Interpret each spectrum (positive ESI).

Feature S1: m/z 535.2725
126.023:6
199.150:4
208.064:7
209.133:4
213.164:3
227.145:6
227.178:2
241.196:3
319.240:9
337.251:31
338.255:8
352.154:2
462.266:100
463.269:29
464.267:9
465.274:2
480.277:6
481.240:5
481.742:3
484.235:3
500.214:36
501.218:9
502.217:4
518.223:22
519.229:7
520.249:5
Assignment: Tentative composition C27H44NaO7S+. Another ion of the same compound would help confirm this. Retention 223 s.

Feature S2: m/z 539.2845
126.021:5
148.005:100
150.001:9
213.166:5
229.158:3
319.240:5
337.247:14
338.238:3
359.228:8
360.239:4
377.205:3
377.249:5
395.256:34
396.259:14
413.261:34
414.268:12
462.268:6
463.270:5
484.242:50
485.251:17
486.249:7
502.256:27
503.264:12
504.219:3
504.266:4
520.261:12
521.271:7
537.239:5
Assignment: Ion formula C26H45NNaO7S+; adduct and structure open. What was isolated is the M+1 isotope of that ion. Retention 246 s.

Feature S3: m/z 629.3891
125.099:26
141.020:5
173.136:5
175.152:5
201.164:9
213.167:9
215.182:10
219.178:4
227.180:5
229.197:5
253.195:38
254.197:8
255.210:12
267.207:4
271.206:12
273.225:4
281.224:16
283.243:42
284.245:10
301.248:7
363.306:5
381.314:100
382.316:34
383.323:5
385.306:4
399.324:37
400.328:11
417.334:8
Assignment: Tentative composition C33H57O11+. This scan alone may not settle the call. Retention 270 s.

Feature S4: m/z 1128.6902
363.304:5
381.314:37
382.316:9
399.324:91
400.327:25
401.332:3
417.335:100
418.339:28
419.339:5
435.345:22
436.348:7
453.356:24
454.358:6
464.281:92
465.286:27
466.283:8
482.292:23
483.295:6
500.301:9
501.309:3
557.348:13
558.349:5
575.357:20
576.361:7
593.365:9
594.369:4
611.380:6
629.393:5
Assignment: Tentative composition C58H102N3O14S2+. Class: Steroids and steroid derivatives. Another ion of the same compound would help confirm this. Retention 282 s.

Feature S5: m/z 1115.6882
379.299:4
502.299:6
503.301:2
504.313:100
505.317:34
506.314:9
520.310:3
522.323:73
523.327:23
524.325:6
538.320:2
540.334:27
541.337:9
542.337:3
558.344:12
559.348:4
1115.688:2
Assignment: Ion formula C58H103N2O14S2+; adduct and structure open. Much of the strong signal is not assigned to this ion. Retention 291 s.

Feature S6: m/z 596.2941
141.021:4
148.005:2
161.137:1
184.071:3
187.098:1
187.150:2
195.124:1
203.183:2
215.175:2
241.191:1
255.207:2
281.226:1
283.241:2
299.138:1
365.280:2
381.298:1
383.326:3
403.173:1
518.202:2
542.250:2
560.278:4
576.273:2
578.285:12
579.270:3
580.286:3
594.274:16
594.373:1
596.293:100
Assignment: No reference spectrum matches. Ranked ion formulas (unconfirmed): C30H43N3NaO8+, score 0.19. Losses from the precursor: NH3 to 579.270, H2O to 578.285, 2 H2O to 560.278. Retention 296 s.

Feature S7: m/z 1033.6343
184.073:4
337.254:3
365.320:5 C27H41+
383.280:3
383.330:11 C27H43O+
384.335:5
401.343:22
402.337:5
441.330:4
459.347:3
462.268:14
463.285:99
464.288:29
465.285:9
480.284:5
481.296:100
482.300:26
483.297:8
498.286:3
499.305:6
500.308:3
504.315:3
506.328:3
517.318:4
518.324:4
555.266:4
561.286:4
573.278:4
Assignment: Tentative composition C54H97O14S2+. Class: Steroids and steroid derivatives. Retention 326 s.

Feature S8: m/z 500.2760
104.111:14
107.086:11 C8H11+
121.102:13 C9H13+
126.024:22
131.089:21
145.103:15 C11H13+
157.105:11
159.115:14
184.074:31
185.079:12
185.135:13
186.080:11
189.164:11 C14H21+
199.019:52
201.164:25 C15H21+
202.166:14
208.068:18
215.175:29
217.032:100
218.032:13
323.289:84
324.291:26
328.262:16 C22H34NO+
339.269:21
359.253:36
360.263:13 C19H39NO3P+
464.285:23
465.287:11
Assignment: Ion formula C25H43NO7P+; adduct and structure open. Class: Glycerophospholipids. This scan alone may not settle the call. Retention 332 s.

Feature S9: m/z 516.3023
104.108:38 C5H14NO+
126.025:17
145.103:6
146.983:35
159.117:4 C12H15+
184.074:24
199.147:9 C15H19+
208.066:13 C7H14NO4S+
209.131:13 C16H17+
211.151:7 C13H23S+
213.165:14
225.161:5
227.142:12 C16H19O+
227.181:9
241.195:5 C18H25+
311.256:33 C19H35O3+
312.259:8
319.240:19 C24H31+
337.252:26 C24H33O+
338.251:7
383.328:4
457.231:100 C23H37O7S+
458.233:25
459.238:5
462.267:30 C26H40NO4S+
463.276:18 C23H43O7S+
464.281:8
516.307:9
Assignment: Tentative composition C26H46NO7S+. Retention 335 s.
Possible structures for C26H45NO7S [M+H]+ (probability): Taurocholic acid, CC(CCC(=O)NCCS(=O)(=O)O)C1CCC2C3C(O)CC4CC(O)CCC4(C)C3CC(O)C12C (7%) | CC(CCC(=O)NCCS(=O)(=O)O)C1CCC2C3(O)CCC4CC(O)CCC4(C)C3CC(O)C12C (3%) | something else (90%)

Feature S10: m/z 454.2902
98.988:3
109.100:3
112.093:2
114.103:2
115.089:4
116.073:5
123.117:2
130.091:2
155.013:4
158.094:21
159.094:3
175.119:21
184.072:4
239.239:4 C16H31O+
282.276:18
283.265:2
313.269:100
314.274:23
315.275:3
396.349:11
397.347:2
438.367:8
Assignment: Tentatively the lipid LPE 16:0 (C21H44NO7P, [M+H]+). Retention 353 s.

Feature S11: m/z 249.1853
135.083:3
137.063:27
175.117:9
178.094:3
187.137:2
193.123:100 C12H17O2+
194.125:14
197.133:3
249.185:27 C16H25O2+ (precursor)
Assignment: Ion C16H25O2+, likely [M+H]+ of C16H24O2; structure open. This scan alone may not settle the call. Retention 365 s.

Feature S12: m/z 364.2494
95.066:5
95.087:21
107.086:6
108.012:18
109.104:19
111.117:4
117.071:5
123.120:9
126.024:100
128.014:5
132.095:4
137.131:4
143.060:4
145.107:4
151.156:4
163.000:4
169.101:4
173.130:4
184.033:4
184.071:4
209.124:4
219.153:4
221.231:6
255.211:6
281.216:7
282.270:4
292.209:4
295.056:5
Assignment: Tentative composition C18H38NO4S+. This scan alone may not settle the call. Much of the strong signal is not assigned to this ion. Retention 370 s.

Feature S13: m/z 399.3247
95.088:39
105.072:29
107.087:36 C8H11+
109.104:37
119.088:33 C9H11+
121.102:39 C9H13+
123.118:28 C9H15+
133.103:44 C10H13+
135.119:46
147.119:69 C11H15+
149.134:40 C11H17+
159.119:31 C12H15+
161.134:86 C12H17+
163.150:32 C12H19+
175.150:65 C13H19+
187.148:37 C14H19+
189.165:55 C14H21+
201.166:59 C15H21+
203.180:40 C15H23+
215.181:100 C16H23+
229.195:32 C17H25+
235.170:25 C15H23O2+
237.185:32 C15H25O2+
243.213:33 C18H27+
257.228:33 C19H29+
263.203:25 C17H27O2+
289.216:26 C19H29O2+
399.322:97 C27H43O2+ (precursor)
Assignment: Ion C27H43O2+, likely [M+H-2H2O]+ of C27H46O4; structure open. Class: Steroids and steroid derivatives. Retention 384 s.
Possible structures (probability): 3beta,7beta-Dihydroxy-5beta-cholestan-26-oic acid, CC(CCCC(C)C1CCC2C3C(O)CC4CC(O)CCC4(C)C3CCC12C)C(=O)O as [M+H-2H2O]+ (16%) | 3-hydroxy-5-cholestenoic acid, CC(CCCC(C)C1CCC2C3CC=C4CC(O)CCC4(C)C3CCC12C)C(=O)O as [M+H-H2O]+ (16%) | something else (68%)

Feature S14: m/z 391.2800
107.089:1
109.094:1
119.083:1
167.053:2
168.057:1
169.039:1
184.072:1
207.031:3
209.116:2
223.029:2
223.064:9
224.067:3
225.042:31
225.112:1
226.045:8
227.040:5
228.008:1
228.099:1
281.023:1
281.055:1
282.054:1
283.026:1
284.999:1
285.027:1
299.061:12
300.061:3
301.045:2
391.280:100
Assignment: Reads as siloxane background ion. Retention 396 s.

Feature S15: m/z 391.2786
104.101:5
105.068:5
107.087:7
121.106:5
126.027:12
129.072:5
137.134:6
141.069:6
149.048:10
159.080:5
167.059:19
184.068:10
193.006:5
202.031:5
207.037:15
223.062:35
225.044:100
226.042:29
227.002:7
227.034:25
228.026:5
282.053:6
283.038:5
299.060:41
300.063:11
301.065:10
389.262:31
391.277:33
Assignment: Reads as siloxane background ion. Retention 402 s.

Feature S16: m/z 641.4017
163.004:3
165.093:8 C10H13O2+
184.076:4
199.020:14
217.032:27 C6H10NaO7+
367.278:4
447.352:5 C28H47O4+
465.369:100 C30H50NaO2+
466.372:35
467.375:5
469.362:19 C29H50NaO3+
623.398:2
641.402:13 C36H58NaO8+ (precursor)
Assignment: Tentative composition C36H58NaO8+. Retention 414 s.

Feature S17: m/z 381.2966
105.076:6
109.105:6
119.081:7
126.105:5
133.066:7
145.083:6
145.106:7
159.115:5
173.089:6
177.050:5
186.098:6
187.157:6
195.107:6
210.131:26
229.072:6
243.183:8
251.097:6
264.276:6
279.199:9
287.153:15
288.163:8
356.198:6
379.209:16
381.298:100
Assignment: Tentative composition C23H41O4+. This scan alone may not settle the call. Retention 431 s.

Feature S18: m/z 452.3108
145.112:4
169.029:8
175.165:3
184.026:3
184.078:14 C12H10NO+
305.240:3
311.265:3
339.289:3
340.305:4
341.313:7
395.315:6
413.179:3
452.310:100 C27H43NNaO3+ (precursor)
Assignment: Tentative composition C27H43NNaO3+. This scan alone may not settle the call. Retention 450 s.

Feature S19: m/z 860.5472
146.986:27
184.075:100
304.095:11
359.079:5
367.283:5 C22H39O4+
376.117:6
500.316:10 C26H47NO6P+
551.369:11
552.373:9
572.323:5
591.407:7
635.349:8
652.393:6
653.397:6 C39H58O6P+
659.467:7
660.461:7
675.365:16 C37H56O9P+
675.499:9
677.473:23
678.482:9
693.436:6
734.436:7 C40H65NO9P+
755.446:8
774.471:7 C43H69NO9P+
801.475:9 C45H70O10P+
803.486:5 C45H72O10P+
814.499:9 C46H73NO9P+
860.554:10 C48H79NO10P+ (precursor)
Assignment: Probably PC 40:9;O2, C48H78NO10P, as [M+H]+. This scan alone may not settle the call. Retention 485 s.

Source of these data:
Source given for the study: animalia
Mass spectrometer: maXis
Preparation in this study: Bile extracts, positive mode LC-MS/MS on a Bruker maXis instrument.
Method: positive mode LC-MS/MS, maXis
Material: bile
Data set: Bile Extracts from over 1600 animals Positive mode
Tags: Bile Acids, Animals, Bile Salts
